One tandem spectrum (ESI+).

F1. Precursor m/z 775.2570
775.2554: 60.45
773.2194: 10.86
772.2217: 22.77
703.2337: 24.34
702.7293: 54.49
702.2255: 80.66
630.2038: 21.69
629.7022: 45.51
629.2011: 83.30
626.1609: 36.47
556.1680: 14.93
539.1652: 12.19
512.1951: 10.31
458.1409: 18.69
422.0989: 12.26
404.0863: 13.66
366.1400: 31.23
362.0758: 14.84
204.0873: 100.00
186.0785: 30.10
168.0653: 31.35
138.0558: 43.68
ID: Neutral losses: C6H10O4 to 629.2011. Fragments with one fitting formula: 138.0558 C7H8NO2+. No confident formula. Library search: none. Elutes at 12 s.

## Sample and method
Organism: Homo sapiens
Instrument: maXis
Extract: methanol-water (4:1)
Method: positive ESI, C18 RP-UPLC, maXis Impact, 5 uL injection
Material: breast milk
Clinical group: healthy
MassIVE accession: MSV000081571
